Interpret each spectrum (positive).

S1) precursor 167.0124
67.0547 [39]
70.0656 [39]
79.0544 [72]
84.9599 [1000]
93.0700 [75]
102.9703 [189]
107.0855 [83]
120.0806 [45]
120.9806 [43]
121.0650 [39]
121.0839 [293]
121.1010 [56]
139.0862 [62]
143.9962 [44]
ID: Reads as calcium adduct ion (CaC5H7N2O2+). RT = 1.8 min

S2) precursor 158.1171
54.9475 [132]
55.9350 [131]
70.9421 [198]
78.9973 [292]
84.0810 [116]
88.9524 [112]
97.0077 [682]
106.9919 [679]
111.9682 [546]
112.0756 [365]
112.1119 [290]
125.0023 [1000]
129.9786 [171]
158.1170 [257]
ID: Ion formula probably C8H16NO2+. The call may need more than this one scan. Much of the strong signal is not assigned to this ion. RT = 1.8 min

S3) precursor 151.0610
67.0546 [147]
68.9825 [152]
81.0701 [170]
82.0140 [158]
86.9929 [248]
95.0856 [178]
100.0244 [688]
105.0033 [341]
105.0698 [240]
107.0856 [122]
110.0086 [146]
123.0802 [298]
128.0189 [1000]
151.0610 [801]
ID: Likely formula C6H6N4O ([M+H]+, ion C6H7N4O+). Much of the strong signal is not assigned to this ion. RT = 1.8 min

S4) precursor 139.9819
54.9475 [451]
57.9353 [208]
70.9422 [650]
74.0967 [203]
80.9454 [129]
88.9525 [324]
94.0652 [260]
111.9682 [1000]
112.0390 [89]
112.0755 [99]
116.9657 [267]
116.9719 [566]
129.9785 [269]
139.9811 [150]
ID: Likely inorganic or metal-containing ion. RT = 1.9 min

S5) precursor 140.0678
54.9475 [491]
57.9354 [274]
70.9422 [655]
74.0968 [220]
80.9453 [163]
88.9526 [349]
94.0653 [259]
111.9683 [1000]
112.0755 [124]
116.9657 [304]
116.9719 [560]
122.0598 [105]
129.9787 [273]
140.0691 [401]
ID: Ion formula probably C5H11NNaO2+. The call may need more than this one scan. Much of the strong signal is not assigned to this ion. RT = 2.0 min

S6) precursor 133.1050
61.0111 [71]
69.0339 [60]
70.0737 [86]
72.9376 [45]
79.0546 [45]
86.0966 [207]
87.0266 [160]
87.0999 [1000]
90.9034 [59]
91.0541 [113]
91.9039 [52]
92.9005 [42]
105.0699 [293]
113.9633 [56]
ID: Mass differences fit CH2O2 to 87.0999. RT = 1.9 min

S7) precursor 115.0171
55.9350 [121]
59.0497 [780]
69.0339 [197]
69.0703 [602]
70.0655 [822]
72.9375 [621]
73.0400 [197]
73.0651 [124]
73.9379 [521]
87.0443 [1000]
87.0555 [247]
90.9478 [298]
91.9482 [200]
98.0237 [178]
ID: Unknown. RT = 1.6 min

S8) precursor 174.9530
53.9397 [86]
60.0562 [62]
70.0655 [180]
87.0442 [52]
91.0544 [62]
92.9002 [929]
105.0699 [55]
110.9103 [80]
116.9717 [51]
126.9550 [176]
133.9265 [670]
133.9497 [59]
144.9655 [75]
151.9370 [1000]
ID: Likely inorganic or metal-containing ion. RT = 1.7 min

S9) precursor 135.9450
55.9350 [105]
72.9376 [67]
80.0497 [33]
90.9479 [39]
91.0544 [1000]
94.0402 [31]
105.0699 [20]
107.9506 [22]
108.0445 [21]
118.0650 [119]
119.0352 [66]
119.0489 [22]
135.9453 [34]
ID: Unassigned. RT = 1.8 min

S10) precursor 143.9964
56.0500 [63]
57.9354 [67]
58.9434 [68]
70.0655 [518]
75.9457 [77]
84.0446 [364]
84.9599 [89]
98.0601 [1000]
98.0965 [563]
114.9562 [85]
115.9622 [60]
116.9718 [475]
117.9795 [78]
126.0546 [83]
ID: No confident match or formula. RT = 1.8 min

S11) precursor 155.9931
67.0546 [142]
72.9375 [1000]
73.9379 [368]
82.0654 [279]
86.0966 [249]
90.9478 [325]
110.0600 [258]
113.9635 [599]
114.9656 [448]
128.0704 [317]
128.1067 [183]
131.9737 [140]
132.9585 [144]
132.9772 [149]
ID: Likely inorganic or metal-containing ion. RT = 1.7 min

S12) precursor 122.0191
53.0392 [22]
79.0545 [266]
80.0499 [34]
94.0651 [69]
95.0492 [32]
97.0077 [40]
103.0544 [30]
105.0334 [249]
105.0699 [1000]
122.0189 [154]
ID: Unknown. RT = 1.7 min

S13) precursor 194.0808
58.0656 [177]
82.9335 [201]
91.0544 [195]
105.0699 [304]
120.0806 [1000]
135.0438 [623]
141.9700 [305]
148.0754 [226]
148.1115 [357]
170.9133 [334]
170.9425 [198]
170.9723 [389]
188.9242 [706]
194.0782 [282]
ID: Likely formula C10H11NO3 ([M+H]+, ion C10H12NO3+). RT = 1.8 min.
Ranked candidates for C10H11NO3 [M+H]+: N-Formyl-phenylalanine, O=CNC(Cc1ccccc1)C(=O)O: 0.11; Phenylacetylglycine, O=C(O)CNC(=O)Cc1ccccc1: 0.11; not listed: 0.78
Peaks: m/z 148.0754 C9H10NO+ loss of CH2O2; m/z 135.0438 C8H7O2+ loss of C2H5NO; m/z 120.0806 C8H10N+ loss of C2H2O3; m/z 105.0699 C8H9+ loss of C2H3NO3; m/z 91.0544 C7H7+; m/z 58.0656 C3H8N+

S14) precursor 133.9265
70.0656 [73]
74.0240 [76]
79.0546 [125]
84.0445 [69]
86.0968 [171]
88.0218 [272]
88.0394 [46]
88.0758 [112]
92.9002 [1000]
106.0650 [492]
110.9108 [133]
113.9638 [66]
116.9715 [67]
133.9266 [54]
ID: Not annotated. RT = 1.7 min

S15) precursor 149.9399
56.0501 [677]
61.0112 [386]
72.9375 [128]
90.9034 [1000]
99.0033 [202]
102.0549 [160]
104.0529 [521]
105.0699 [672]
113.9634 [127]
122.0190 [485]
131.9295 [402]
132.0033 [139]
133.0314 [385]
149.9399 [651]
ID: Mass differences fit H2O to 131.9295, HCl to 113.9634. RT = 1.7 min

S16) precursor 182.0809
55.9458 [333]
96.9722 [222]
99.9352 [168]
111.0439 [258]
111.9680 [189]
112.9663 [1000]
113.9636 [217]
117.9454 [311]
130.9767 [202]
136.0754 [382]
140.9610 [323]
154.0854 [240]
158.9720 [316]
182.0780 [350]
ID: Ion formula probably C9H12NO3+. Much of the strong signal is not assigned to this ion. RT = 1.7 min

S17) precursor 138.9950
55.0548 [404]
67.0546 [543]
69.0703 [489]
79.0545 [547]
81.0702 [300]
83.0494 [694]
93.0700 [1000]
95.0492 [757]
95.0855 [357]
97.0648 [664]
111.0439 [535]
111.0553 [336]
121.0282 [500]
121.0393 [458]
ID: No confident match or formula. RT = 1.8 min

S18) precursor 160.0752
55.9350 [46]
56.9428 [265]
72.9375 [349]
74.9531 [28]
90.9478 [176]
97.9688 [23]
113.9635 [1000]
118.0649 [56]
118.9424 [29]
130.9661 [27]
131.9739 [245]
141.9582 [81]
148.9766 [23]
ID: Ion formula probably C10H10NO+. The call may need more than this one scan. Much of the strong signal is not assigned to this ion. RT = 1.9 min

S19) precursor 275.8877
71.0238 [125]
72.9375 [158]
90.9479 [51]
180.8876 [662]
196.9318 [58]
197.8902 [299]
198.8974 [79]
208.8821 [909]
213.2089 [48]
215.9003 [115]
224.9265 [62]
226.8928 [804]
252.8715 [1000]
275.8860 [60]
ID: Likely inorganic or metal-containing ion. RT = 1.8 min

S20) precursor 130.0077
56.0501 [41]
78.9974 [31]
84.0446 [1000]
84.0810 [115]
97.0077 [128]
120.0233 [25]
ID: Not annotated. RT = 1.8 min

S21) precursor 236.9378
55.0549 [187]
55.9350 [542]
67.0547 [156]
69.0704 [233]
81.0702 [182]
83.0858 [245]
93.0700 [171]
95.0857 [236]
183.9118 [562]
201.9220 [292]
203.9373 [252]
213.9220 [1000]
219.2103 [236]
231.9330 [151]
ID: Likely inorganic or metal-containing ion. RT = 1.8 min

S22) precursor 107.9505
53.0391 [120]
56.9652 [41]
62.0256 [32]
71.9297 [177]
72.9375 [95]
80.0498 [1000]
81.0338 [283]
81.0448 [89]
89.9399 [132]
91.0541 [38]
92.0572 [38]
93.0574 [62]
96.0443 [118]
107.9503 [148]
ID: Reads as iron adduct ion (FeH4O3+). A better scan would help confirm this. RT = 1.7 min

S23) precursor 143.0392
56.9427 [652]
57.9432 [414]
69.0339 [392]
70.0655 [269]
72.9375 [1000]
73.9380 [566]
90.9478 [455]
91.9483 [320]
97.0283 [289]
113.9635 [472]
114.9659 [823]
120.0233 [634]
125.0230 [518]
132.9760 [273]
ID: Fragments with one fitting formula: 70.0655 C4H8N+, 69.0339 C4H5O+. Commonly read as 70.0655 (proline immonium), though other structures fit. RT = 1.9 min

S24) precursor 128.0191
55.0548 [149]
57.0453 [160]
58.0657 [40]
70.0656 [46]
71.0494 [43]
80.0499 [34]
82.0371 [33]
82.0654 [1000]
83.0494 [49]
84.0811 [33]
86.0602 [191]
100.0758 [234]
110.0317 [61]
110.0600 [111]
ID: Fragments with one fitting formula: 57.0453 C2H5N2+. RT = 1.9 min

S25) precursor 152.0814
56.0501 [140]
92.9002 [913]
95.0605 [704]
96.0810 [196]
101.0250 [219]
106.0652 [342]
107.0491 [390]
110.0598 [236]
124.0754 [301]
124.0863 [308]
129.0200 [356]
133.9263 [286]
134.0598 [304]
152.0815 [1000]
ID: Ion formula probably C7H10N3O+. RT = 1.8 min

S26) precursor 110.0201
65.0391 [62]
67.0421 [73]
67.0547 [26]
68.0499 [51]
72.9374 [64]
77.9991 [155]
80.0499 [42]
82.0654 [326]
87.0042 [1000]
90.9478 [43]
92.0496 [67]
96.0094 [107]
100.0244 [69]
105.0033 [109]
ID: Reads as magnesium adduct ion (MgC2H4N3O+). A better scan would help confirm this. RT = 1.7 min

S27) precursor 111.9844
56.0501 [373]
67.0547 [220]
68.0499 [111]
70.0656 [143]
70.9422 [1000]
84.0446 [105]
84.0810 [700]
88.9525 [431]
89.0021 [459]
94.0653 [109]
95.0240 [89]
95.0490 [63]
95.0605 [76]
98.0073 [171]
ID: Not annotated. RT = 1.8 min

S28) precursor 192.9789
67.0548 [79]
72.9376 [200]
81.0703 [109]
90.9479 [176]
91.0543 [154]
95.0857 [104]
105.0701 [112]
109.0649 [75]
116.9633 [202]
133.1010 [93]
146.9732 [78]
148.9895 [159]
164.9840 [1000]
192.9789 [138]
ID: Reads as iron adduct ion (FeC4H9O5+). RT = 1.9 min

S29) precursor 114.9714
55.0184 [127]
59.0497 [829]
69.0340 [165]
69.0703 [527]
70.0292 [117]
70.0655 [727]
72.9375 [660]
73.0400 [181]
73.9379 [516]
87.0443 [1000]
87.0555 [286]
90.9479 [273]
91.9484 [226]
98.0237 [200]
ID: No confident match or formula. RT = 1.9 min

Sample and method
MS platform: Q Exactive Plus
Study design: A single octadecenamide standard was run for annotating compounds in a related mouse microbiome and diet dataset. There is no experimental comparison.
Preparation in this study: Standard at 10 uM in 100% LC-MS-grade methanol, run on a C8 column, Q Exactive Plus.
Extract: 100% LC-MS-grade methanol
Dose: 10 uM
Material: octadecenamide
Run type: standard
Method: C8 column, Q Exactive Plus
Dataset: Wildling Project Octadecenamide Standard
